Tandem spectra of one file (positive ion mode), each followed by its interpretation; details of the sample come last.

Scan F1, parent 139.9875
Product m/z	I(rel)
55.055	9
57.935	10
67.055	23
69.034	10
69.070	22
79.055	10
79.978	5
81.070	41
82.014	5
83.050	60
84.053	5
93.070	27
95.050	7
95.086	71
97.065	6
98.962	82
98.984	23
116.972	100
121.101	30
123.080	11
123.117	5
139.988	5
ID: Unknown. Elutes at 8.6 min.

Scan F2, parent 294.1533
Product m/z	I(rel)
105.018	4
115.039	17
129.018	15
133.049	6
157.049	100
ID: [M+NH4]+ of C12H20O7, probably Triethyl citrate, CCOC(=O)CC(O)(CC(=O)OCC)C(=O)OCC. Class: Carboxylic acids and derivatives. Confidence 0.87. Elutes at 8.6 min.
Ranked candidates for C12H20O7 [M+NH4]+: Triethyl citrate, CCOC(=O)CC(O)(CC(=O)OCC)C(=O)OCC (0.87) | not listed (0.13)
Peaks: 105.018 C3H5O4+ | 115.039 C5H7O3+ | 129.018 C5H5O4+ | 133.049 C5H9O4+ | 157.049 C7H9O4+

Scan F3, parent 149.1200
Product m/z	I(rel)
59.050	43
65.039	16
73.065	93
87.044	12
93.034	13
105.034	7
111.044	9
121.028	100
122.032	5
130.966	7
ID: Unknown. Elutes at 8.7 min.

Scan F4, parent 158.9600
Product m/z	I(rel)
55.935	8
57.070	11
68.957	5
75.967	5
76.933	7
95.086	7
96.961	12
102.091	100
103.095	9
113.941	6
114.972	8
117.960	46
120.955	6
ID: Likely inorganic or metal-containing ion. A better scan would help confirm this. Confidence 0.75. Elutes at 8.6 min.

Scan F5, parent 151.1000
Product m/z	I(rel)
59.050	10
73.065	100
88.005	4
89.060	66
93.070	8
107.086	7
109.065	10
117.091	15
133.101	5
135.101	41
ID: By mass alone: 107.086 C8H11+, 93.070 C7H9+. Elutes at 8.7 min.

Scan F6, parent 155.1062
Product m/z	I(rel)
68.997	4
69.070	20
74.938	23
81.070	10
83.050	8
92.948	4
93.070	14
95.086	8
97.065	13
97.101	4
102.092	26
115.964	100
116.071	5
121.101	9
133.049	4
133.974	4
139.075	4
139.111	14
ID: Ion C9H15O2+, likely [M+H]+ of C9H14O2; structure open. Much of the strong signal is not assigned to this ion. Elutes at 8.6 min.

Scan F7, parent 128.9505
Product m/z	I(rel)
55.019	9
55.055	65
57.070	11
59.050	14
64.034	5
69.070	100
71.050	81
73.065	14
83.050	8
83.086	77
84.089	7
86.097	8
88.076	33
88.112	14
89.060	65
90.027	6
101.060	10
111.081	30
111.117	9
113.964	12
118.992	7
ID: Unknown. Elutes at 8.6 min.

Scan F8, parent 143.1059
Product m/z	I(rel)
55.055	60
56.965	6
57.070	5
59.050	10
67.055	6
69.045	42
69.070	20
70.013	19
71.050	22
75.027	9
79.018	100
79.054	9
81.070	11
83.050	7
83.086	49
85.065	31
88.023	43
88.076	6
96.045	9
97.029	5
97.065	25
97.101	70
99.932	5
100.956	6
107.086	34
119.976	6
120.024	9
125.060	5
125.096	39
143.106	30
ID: Ion C8H15O2+, likely [M+H]+ of C8H14O2; structure open. Confidence 0.96. Elutes at 8.7 min.
Ranked candidates for C8H14O2 [M+H]+: CCCC1CCCC(=O)O1 (0.15) | Cyclohexyl acetate, CC(=O)OC1CCCCC1 (0.07) | hex-2-enyl acetate, CCCC=CCOC(C)=O (0.03) | not listed (0.75)
Peaks: 55.055 C4H7+ (loss of C4H8O2) | 57.070 C4H9+ (loss of C4H6O2) | 59.050 C3H7O+ (loss of C5H8O) | 67.055 C5H7+ (loss of C3H8O2) | 69.070 C5H9+ (loss of C3H6O2) | 71.050 C4H7O+ (loss of C4H8O) | 79.054 C6H7+ (loss of C2H8O2) | 81.070 C6H9+ (loss of C2H6O2) | 83.050 C5H7O+ (loss of C3H8O) | 83.086 C6H11+ (loss of C2H4O2) | 85.065 C5H9O+ (loss of C3H6O) | 97.065 C6H9O+ (loss of C2H6O) | 97.101 C7H13+ (loss of CH2O2) | 107.086 C8H11+ (loss of 2 H2O) | 125.096 C8H13O+ (loss of H2O) | 143.106 C8H15O2+ (precursor)

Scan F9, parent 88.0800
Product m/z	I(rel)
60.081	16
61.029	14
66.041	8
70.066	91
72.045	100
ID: No annotation. Elutes at 8.7 min.

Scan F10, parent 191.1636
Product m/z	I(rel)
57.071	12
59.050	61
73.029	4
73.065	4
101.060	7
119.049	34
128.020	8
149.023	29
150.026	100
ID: Ion formula probably C10H23O3+. Much of the strong signal is not assigned to this ion. Elutes at 8.7 min.

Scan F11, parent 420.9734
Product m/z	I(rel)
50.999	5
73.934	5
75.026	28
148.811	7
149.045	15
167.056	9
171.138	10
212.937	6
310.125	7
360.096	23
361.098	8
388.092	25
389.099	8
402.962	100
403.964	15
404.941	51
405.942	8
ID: Likely inorganic or metal-containing ion. Confidence 0.80. Elutes at 8.6 min.

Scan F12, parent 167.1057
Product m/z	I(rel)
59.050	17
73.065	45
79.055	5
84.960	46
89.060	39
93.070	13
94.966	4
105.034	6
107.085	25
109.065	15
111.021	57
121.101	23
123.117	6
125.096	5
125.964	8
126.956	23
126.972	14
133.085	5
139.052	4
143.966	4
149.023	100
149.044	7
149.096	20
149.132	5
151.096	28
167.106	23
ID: Ion C10H15O2+, likely [M+H]+ of C10H14O2; structure open. Much of the strong signal is not assigned to this ion. Elutes at 8.7 min.

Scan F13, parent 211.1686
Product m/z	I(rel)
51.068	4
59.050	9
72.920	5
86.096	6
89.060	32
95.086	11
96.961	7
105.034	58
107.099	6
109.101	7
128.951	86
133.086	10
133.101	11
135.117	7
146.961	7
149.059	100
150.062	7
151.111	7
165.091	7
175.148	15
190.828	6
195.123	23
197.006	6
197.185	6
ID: Ion C13H23O2+, likely [M+H]+ of C13H22O2; structure open. Much of the strong signal is not assigned to this ion. Elutes at 8.7 min.

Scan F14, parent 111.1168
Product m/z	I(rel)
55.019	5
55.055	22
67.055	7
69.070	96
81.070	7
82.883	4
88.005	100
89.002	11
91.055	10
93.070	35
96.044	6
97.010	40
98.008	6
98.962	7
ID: Ion formula C8H15+; adduct and structure open. Elutes at 8.6 min.

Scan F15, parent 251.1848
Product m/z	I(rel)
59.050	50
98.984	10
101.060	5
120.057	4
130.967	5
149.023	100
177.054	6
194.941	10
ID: Ion formula probably C12H27O5+. This spectrum alone may not be enough to confirm it. Much of the strong signal is not assigned to this ion. Elutes at 8.6 min.

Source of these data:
Organisms in the study include: Bacteria, Fungi
Mass spectrometer: Q Exactive Plus
Sample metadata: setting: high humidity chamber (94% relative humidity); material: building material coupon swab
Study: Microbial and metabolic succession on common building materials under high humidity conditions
Keywords: metabolomics, built environment
MassIVE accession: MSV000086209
